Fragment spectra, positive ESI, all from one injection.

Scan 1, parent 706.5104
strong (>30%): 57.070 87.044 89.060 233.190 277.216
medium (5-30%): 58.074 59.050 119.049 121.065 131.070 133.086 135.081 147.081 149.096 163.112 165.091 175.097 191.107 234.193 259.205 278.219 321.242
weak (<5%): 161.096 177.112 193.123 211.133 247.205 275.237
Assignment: Ion C37H72NO11+, likely [M+NH4]+ of C37H68O11; structure open. RT 360 s.
Fragment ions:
m/z 57.070 C4H9+
m/z 59.050 C3H7O+
m/z 87.044 C4H7O2+
m/z 119.049 C8H7O+
m/z 121.065 C8H9O+
m/z 131.070 C6H11O3+
m/z 135.081 C9H11O+
m/z 147.081 C10H11O+
m/z 149.096 C10H13O+
m/z 161.096 C11H13O+
m/z 163.112 C11H15O+
m/z 165.091 C10H13O2+
m/z 175.097 C8H15O4+
m/z 191.107 C12H15O2+
m/z 211.133 C12H19O3+
m/z 233.190 C16H25O+
m/z 259.205 C18H27O+
m/z 277.216 C18H29O2+
m/z 321.242 C20H33O3+

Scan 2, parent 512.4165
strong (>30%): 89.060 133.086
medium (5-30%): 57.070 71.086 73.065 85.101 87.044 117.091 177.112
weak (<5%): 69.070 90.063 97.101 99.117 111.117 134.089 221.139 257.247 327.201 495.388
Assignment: [M+NH4]+ of C26H54O8; a weak lead is Dodecylheptaglycol, CCCCCCCCCCCCOCCOCCOCCOCCOCCOCCOCCO or something close to it. Class: Organooxygen compounds. RT 361 s.
Fragment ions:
m/z 57.070 C4H9+
m/z 71.086 C5H11+
m/z 73.065 C4H9O+
m/z 85.101 C6H13+
m/z 87.044 C4H7O2+
m/z 89.060 C4H9O2+
m/z 117.091 C6H13O2+
m/z 133.086 C6H13O3+
m/z 177.112 C8H17O4+
m/z 257.247 C16H33O2+
m/z 327.201 C14H31O8+
Structure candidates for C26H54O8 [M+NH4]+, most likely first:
0.54 Dodecylheptaglycol, CCCCCCCCCCCCOCCOCCOCCOCCOCCOCCOCCO
0.46 not listed

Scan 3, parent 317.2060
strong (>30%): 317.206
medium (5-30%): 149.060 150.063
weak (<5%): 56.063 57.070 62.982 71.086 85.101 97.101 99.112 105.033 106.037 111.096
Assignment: Small ions: 97.101 C7H13+, 85.101 C6H13+, 71.086 C5H11+, 57.070 C4H9+. No formula scored well. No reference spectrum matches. RT 378 s.

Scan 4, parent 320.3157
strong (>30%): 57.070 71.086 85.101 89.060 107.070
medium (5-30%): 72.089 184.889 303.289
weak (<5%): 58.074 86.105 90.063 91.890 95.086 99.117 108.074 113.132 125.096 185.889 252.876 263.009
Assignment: Ion C18H42NO3+, likely [M+NH4]+ of C18H38O3; structure open. Class: Organooxygen compounds. RT 382 s.
Fragment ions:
m/z 57.070 C4H9+
m/z 71.086 C5H11+
m/z 85.101 C6H13+
m/z 99.117 C7H15+
m/z 107.070 C4H11O3+
m/z 303.289 C18H39O3+ (loss of NH3)
Structure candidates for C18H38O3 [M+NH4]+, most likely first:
0.24 1-(1-dodecoxypropan-2-yloxy)propan-2-ol, CCCCCCCCCCCCOCC(C)OCC(C)O
0.76 not listed

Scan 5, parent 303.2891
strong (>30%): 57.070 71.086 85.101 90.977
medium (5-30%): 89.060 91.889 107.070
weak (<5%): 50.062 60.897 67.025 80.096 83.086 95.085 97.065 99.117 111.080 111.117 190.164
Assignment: [M+H]+ of C18H38O3; a weak lead is 1-(1-dodecoxypropan-2-yloxy)propan-2-ol, CCCCCCCCCCCCOCC(C)OCC(C)O or something close to it. Class: Organooxygen compounds. RT 383 s.
Fragment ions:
m/z 57.070 C4H9+
m/z 71.086 C5H11+
m/z 85.101 C6H13+
m/z 95.085 C7H11+
m/z 107.070 C4H11O3+
Structure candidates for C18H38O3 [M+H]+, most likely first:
0.51 1-(1-dodecoxypropan-2-yloxy)propan-2-ol, CCCCCCCCCCCCOCC(C)OCC(C)O
0.08 2-(2-dodecoxypropoxy)propan-1-ol, CCCCCCCCCCCCOC(C)COC(C)CO
0.03 2-(2-tetradecoxyethoxy)ethanol, CCCCCCCCCCCCCCOCCOCCO
0.38 not listed

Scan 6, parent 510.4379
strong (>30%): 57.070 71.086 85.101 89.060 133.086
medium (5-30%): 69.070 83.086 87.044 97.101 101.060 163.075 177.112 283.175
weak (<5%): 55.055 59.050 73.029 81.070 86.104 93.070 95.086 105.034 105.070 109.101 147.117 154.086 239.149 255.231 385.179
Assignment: [M+NH4]+ of C27H56O7; a weak lead is CCCCCCCCCCCCCCCOCCOCCOCCOCCOCCOCCO or something close to it. Class: Organooxygen compounds. RT 385 s.
Fragment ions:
m/z 57.070 C4H9+
m/z 59.050 C3H7O+
m/z 69.070 C5H9+
m/z 71.086 C5H11+
m/z 81.070 C6H9+
m/z 83.086 C6H11+
m/z 85.101 C6H13+
m/z 87.044 C4H7O2+
m/z 97.101 C7H13+
m/z 101.060 C5H9O2+
m/z 105.034 C7H5O+
m/z 154.086 C8H12NO2+
m/z 163.075 C10H11O2+
m/z 283.175 C12H27O7+
Structure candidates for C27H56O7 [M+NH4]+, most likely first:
0.36 CCCCCCCCCCCCCCCOCCOCCOCCOCCOCCOCCO
0.05 CCCCCCCCCCCCOCCOCCOCCOCCOCCOCCOC(C)C
0.59 not listed

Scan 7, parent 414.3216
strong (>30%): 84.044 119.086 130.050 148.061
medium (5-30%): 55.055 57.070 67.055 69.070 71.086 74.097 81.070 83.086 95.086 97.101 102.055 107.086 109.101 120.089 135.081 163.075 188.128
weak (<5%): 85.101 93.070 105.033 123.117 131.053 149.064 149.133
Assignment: [M+H]+ of C23H43NO5; a weak lead is Glu-C18:0, CCCCCCCCCCCCCCCCCC(=O)NC(CCC(=O)O)C(=O)O or something close to it. Class: Carboxylic acids and derivatives. RT 387 s.
Fragment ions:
m/z 55.055 C4H7+
m/z 57.070 C4H9+
m/z 67.055 C5H7+
m/z 69.070 C5H9+
m/z 71.086 C5H11+
m/z 74.097 C4H12N+
m/z 81.070 C6H9+
m/z 83.086 C6H11+
m/z 84.044 C4H6NO+
m/z 85.101 C6H13+
m/z 93.070 C7H9+
m/z 95.086 C7H11+
m/z 97.101 C7H13+
m/z 102.055 C4H8NO2+
m/z 105.033 C7H5O+
m/z 107.086 C8H11+
m/z 109.101 C8H13+
m/z 119.086 C9H11+
m/z 130.050 C5H8NO3+
m/z 135.081 C9H11O+
m/z 148.061 C5H10NO4+
m/z 163.075 C10H11O2+
m/z 188.128 C9H18NO3+
Structure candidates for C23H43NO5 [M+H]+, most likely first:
0.56 Glu-C18:0, CCCCCCCCCCCCCCCCCC(=O)NC(CCC(=O)O)C(=O)O
0.44 not listed

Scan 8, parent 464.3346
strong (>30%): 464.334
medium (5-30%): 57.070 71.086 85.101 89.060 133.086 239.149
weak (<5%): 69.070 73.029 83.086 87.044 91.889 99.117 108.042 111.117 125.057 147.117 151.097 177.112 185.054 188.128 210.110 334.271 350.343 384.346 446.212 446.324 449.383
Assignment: Best ion formula, uncertain: C25H47NNaO5+. RT 391 s.
Fragment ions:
m/z 57.070 C4H9+
m/z 69.070 C5H9+
m/z 71.086 C5H11+
m/z 73.029 C3H5O2+
m/z 83.086 C6H11+
m/z 85.101 C6H13+
m/z 87.044 C4H7O2+
m/z 99.117 C7H15+
m/z 108.042 C4H7NNaO+
m/z 111.117 C8H15+
m/z 125.057 C5H10NaO2+
m/z 147.117 C11H15+
m/z 151.097 C6H15O4+
m/z 188.128 C9H18NO3+
m/z 210.110 C9H17NNaO3+
m/z 334.271 C19H37NNaO2+
m/z 446.324 C25H45NNaO4+ (loss of H2O)
m/z 464.334 precursor

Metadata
Species: Homo sapiens
Mass spectrometer: Q Exactive
Study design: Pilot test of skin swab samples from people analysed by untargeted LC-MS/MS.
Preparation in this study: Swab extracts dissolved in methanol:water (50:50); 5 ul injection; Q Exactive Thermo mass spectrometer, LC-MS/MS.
Material: skin swab
Method: Q Exactive, LC-MS/MS
Extract: methanol:water (50:50)
Data set: CMI Loreal pilot swab samples test
Tags: skin
